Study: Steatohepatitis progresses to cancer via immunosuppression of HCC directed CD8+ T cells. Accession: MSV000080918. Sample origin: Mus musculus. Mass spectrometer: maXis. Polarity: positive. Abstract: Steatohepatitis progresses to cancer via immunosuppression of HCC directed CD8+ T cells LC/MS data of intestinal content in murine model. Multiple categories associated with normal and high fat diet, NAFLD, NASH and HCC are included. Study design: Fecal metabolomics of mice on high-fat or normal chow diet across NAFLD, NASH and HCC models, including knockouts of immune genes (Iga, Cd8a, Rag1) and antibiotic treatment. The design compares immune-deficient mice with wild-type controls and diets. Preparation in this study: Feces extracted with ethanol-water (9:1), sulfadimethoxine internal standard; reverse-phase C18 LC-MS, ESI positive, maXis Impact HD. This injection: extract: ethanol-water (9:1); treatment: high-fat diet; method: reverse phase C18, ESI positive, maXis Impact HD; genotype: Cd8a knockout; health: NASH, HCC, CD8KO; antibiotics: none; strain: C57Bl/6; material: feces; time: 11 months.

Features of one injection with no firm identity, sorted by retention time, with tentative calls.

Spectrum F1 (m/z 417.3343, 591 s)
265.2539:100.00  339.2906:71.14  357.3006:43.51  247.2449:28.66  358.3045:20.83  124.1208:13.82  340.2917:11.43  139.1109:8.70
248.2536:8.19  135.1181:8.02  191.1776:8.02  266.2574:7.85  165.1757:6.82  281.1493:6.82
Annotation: Small ions: 135.1181 C10H15+. Candidate ion formulas, none certain: C22H45N2O5+ 0.18. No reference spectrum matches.

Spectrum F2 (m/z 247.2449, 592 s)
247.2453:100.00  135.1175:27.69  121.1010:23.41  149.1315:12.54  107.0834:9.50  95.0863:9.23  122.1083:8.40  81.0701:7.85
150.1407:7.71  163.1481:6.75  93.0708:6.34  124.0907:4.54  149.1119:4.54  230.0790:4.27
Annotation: The ion is C18H31+. This scan alone may not settle the call. (p = 0.97).
Peaks: 247.2453 C18H31+ precursor | 163.1481 C12H19+ (C6H12 lost) | 135.1175 C10H15+ (C8H16 lost) | 121.1010 C9H13+ (C9H18 lost) | 95.0863 C7H11+ (C11H20 lost) | 93.0708 C7H9+ (C11H22 lost) | 81.0701 C6H9+ (C12H22 lost)

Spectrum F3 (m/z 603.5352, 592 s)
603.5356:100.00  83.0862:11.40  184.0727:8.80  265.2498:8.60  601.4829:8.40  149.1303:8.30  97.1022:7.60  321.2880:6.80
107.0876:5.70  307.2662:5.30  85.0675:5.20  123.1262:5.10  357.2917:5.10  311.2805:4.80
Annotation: Small ions: 107.0876 C8H11+, 97.1022 C7H13+, 83.0862 C6H11+. No formula scored well. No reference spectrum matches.

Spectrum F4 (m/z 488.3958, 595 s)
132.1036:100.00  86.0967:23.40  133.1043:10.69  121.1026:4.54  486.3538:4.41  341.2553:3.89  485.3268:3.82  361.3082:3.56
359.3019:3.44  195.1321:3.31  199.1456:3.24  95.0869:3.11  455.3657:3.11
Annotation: Ion formula probably C27H54NO6+. (p = 0.81).
Peaks: 132.1036 C6H14NO2+ | 121.1026 C9H13+ | 86.0967 C5H12N+

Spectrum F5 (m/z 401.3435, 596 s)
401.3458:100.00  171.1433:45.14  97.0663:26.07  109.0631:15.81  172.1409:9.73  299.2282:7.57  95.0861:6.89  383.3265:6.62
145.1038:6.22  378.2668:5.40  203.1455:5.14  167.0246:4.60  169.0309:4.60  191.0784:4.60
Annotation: Ion formula probably C27H45O2+.

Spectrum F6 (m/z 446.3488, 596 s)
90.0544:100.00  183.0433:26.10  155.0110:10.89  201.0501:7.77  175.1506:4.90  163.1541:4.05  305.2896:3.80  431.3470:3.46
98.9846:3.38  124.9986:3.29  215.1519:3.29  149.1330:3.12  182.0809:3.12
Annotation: Ion formula probably C24H48NO6+. This scan alone may not settle the call. (p = 0.69).
Structure candidates for C24H44O6 [M+NH4]+, most likely first: Stearolac, CCCCCCCCCCCCCCCCCC(=O)OC(C)C(=O)OC(C)C(=O)O 0.16 | Sorbitan monooleate, CCCCCCCCC=CCCCCCCCC(=O)OCC(O)C1OCC(O)C1O 0.06 | none of these 0.78
Peaks: 175.1506 C13H19+ | 90.0544 C3H8NO2+

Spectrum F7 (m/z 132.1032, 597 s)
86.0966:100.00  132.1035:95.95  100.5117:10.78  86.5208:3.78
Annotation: Ion C6H14NO2+, likely [M+H]+ of C6H13NO2; structure open. Likely class: Carboxylic acids and derivatives. This scan alone may not settle the call. (p = 0.91).
Structure candidates for C6H13NO2 [M+H]+, most likely first: 2-(propylamino)propanoic acid, CCCNC(C)C(=O)O 0.09 | Leucine, CC(C)CC(N)C(=O)O 0.08 | none of these 0.83
Peaks: 132.1035 C6H14NO2+ precursor | 86.0966 C5H12N+ (CH2O2 lost)

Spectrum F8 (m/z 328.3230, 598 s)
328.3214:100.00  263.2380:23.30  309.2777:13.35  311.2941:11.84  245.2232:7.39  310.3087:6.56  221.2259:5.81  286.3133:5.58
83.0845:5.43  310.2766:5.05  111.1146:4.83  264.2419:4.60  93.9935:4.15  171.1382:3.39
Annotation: The ion is C20H42NO2+. This scan alone may not settle the call.

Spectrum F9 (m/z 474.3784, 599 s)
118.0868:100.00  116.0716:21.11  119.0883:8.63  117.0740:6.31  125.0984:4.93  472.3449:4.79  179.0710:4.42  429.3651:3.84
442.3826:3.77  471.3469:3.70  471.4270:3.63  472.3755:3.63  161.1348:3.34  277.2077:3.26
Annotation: Small ions: 118.0868 C5H12NO2+, 116.0716 C5H10NO2+. No formula scored well. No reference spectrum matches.

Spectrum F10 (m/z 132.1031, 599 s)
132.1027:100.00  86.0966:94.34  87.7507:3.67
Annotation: Ion C6H14NO2+, likely [M+H]+ of C6H13NO2; structure open. Likely class: Carboxylic acids and derivatives. This scan alone may not settle the call. (p = 0.85).
Structure candidates for C6H13NO2 [M+H]+, most likely first: Isoleucine, CCC(C)C(N)C(=O)O 0.24 | Leucine, CC(C)CC(N)C(=O)O 0.04 | none of these 0.72
Peaks: 132.1027 C6H14NO2+ precursor | 86.0966 C5H12N+ (CH2O2 lost)

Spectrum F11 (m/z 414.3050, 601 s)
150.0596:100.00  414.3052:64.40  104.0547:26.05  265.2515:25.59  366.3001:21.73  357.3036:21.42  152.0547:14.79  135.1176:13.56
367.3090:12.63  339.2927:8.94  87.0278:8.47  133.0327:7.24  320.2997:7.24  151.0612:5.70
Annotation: Likely the lipid FA 18:1 amide of methionine (C23H43NO3S, [M+H]+). (p = 0.73).
Peaks: 414.3052 C23H44NO3S+ precursor | 366.3001 C22H40NO3+ (CH4S lost) | 339.2927 C21H39O3+ (C2H5NS lost) | 320.2997 C21H38NO+ (C2H6O2S lost) | 152.0547 C8H10NS+ | 150.0596 C5H12NO2S+ | 135.1176 C10H15+ | 133.0327 C5H9O2S+ | 104.0547 C4H10NS+ | 87.0278 C4H7S+

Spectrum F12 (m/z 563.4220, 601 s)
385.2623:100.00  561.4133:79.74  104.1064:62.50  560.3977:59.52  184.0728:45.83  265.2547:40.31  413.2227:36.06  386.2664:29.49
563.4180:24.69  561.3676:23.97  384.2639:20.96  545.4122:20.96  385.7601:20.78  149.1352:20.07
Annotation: Ion formula probably C29H60N2O6P+.

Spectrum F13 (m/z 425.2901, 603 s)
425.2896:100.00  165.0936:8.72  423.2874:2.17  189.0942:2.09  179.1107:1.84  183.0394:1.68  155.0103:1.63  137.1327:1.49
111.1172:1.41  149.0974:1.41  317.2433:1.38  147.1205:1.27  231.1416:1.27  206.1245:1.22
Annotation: Ion formula probably C24H41O6+. This scan alone may not settle the call.

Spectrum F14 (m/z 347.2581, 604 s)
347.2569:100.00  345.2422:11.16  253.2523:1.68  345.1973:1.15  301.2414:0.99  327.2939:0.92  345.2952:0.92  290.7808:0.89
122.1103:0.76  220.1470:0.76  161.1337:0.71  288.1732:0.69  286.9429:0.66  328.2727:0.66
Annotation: Ion formula probably C20H36NaO3+. This scan alone may not settle the call.

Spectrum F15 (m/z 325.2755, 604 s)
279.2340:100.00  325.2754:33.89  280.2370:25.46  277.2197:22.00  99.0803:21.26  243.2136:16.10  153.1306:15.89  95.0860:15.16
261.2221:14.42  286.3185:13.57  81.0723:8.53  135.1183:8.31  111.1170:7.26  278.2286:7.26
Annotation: Tentatively the lipid FA 18:2;O ethyl ester (C20H36O3, [M+H]+). (p = 0.53).
Peaks: 325.2754 C20H37O3+ precursor | 279.2340 C18H31O2+ (C2H6O lost) | 277.2197 C18H29O2+ (C2H8O lost) | 261.2221 C18H29O+ (C2H8O2 lost) | 243.2136 C18H27+ (C2H10O3 lost) | 135.1183 C10H15+ (C10H22O3 lost) | 111.1170 C8H15+ | 99.0803 C6H11O+ | 95.0860 C7H11+

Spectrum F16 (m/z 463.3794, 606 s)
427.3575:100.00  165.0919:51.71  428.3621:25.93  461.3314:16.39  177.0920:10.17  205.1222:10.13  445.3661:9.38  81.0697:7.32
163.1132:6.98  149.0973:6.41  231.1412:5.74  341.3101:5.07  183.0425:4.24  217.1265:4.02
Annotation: [M+H]+ of C29H50O4; a weak lead is Cc1c(C)c2c(c(C)c1O)CCC(C)(CCCC(C)CCCC(C)(O)CCCC(C)(C)O)O2 or something close to it. Likely class: Prenol lipids. (p = 0.51).
Structure candidates for C29H50O4 [M+H]+, most likely first: Cc1c(C)c2c(c(C)c1O)CCC(C)(CCCC(C)CCCC(C)(O)CCCC(C)(C)O)O2 0.37 | CC1=C(C)C(=O)C(CCC(C)(O)CCCC(C)CCCC(C)CCCC(C)(C)O)=C(C)C1=O 0.10 | Cc1c(C)c2c(c(C)c1O)CCC(C)(CCCC(C)CC(O)CC(C)CCCC(C)(C)O)O2 0.09 | Cc1c(C)c2c(c(C)c1O)CC(O)C(C)(CCCC(C)CCCC(C)CCCC(C)CO)O2 (in silico) 0.04 | none of these 0.40
Peaks: 427.3575 C29H47O2+ (2 H2O lost) | 341.3101 C21H41O3+ (C8H10O lost) | 231.1412 C15H19O2+ | 205.1222 C13H17O2+ | 177.0920 C11H13O2+ | 165.0919 C10H13O2+ | 163.1132 C11H15O+ | 149.0973 C10H13O+ | 81.0697 C6H9+

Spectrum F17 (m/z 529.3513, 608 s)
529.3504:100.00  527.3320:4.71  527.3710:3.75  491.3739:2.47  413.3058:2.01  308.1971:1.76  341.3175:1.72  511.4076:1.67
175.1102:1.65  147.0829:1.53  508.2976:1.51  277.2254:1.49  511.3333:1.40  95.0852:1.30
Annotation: Ion formula probably C30H50NaO6+. This scan alone may not settle the call.

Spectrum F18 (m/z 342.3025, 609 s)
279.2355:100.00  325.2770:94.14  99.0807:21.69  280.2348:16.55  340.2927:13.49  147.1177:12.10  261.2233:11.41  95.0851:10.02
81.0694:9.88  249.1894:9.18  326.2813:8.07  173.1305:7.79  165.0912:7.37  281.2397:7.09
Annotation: Tentatively the lipid FA 18:2;O ethyl ester (C20H36O3, [M+NH4]+). (p = 0.57).
Peaks: 325.2770 C20H37O3+ (NH3 lost) | 279.2355 C18H31O2+ (C2H9NO lost) | 261.2233 C18H29O+ (C2H11NO2 lost) | 165.0912 C10H13O2+ (C10H27NO lost) | 147.1177 C11H15+ (C9H25NO3 lost) | 99.0807 C6H11O+ | 95.0851 C7H11+ | 81.0694 C6H9+

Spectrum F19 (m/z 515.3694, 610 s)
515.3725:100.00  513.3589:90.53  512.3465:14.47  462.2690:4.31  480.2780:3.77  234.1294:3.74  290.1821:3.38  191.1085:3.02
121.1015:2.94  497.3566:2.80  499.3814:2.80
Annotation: Candidate ion formulas, none certain: C27H51N2O7+ 0.23. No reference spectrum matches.

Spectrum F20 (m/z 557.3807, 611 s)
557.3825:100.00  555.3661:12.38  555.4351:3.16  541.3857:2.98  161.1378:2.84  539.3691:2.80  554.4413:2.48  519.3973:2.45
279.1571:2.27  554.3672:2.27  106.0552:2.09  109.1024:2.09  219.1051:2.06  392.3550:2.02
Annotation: Neutral losses: H2O to 539.3691. Small ions: 109.1024 C8H13+. No formula scored well. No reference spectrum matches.

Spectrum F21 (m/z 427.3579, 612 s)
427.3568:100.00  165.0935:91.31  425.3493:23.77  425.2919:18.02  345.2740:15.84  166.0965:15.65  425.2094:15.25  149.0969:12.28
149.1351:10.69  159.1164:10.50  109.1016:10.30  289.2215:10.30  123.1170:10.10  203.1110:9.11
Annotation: Ion C29H47O2+, likely [M+H]+ of C29H46O2; structure open. This scan alone may not settle the call. (p = 0.74).
Structure candidates for C29H46O2 [M+H]+, most likely first: CC(C)=CCCC(C)=CCCC(C)CCCC1(C)CCc2c(C)c(O)c(C)c(C)c2O1 0.30 | Cc1c(C)c2c(c(C)c1O)CCC(C)(CCCC(C)CC=CC(C)C=CCC(C)C)O2 0.10 | none of these 0.60
Peaks: 427.3568 C29H47O2+ precursor | 165.0935 C10H13O2+ | 149.0969 C10H13O+ | 123.1170 C9H15+ | 109.1016 C8H13+

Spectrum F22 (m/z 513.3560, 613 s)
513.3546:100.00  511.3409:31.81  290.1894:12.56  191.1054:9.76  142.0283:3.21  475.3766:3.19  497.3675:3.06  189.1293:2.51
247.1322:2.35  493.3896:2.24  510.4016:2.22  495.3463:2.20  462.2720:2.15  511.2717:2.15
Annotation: Ion formula probably C30H50NaO5+. This scan alone may not settle the call.

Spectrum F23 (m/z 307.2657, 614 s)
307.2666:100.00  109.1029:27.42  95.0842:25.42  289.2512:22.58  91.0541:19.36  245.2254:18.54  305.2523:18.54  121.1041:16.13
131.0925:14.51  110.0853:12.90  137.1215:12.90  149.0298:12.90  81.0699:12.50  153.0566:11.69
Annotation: The ion is C20H35O2+.

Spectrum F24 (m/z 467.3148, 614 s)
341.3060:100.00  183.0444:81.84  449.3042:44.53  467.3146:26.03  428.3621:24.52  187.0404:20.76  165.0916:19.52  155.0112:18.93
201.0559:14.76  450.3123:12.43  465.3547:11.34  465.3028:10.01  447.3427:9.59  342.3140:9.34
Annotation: Ion C23H48O7P+, likely [M+H]+ of C23H47O7P; structure open. (p = 0.85).
Structure candidates for C23H47O7P [M+H]+, most likely first: CCCCCCCCCCCCCCCCCC(=O)OCC(O)COP(=O)(O)OCC (in silico) 0.15 | CCCCCCCCCCCCCCCCCC(=O)OCC(O)COP(=O)(OC)OC (in silico) 0.06 | none of these 0.79
Peaks: 467.3146 C23H48O7P+ precursor | 449.3042 C23H46O6P+ (H2O lost) | 341.3060 C21H41O3+ (C2H7O4P lost) | 165.0916 C10H13O2+ | 155.0112 C3H8O5P+

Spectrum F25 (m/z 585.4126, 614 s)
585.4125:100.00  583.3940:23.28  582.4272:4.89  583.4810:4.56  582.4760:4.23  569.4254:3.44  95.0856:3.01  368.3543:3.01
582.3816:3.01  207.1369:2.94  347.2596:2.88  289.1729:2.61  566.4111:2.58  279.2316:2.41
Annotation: Candidate ion formulas, none certain: C31H57N2O8+ 0.09. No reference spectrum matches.

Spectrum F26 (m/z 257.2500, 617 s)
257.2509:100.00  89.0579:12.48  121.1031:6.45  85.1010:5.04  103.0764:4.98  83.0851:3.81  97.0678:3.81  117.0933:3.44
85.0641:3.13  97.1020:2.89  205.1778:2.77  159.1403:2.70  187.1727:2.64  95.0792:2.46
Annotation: The ion is C16H33O2+.

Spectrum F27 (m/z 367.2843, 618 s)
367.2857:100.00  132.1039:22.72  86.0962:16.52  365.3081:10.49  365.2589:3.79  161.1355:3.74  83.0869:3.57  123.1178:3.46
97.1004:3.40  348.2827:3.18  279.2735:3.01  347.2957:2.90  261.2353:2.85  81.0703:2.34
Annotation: Small ions: 132.1039 C6H14NO2+, 123.1178 C9H15+, 86.0962 C5H12N+, 83.0869 C6H11+, 81.0703 C6H9+. Often a marker: 86.0962 (leucine or isoleucine immonium); isomers are possible. No formula scored well. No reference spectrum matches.

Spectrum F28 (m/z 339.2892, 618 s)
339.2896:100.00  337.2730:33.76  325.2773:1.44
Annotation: Ion formula probably C21H39O3+.

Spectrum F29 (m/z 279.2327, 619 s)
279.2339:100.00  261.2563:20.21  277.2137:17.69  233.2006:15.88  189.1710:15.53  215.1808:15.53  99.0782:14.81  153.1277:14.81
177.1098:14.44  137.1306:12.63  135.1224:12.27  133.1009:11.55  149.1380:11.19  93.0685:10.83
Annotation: The ion is C16H32NaO2+. Another ion of the same compound would help confirm this.
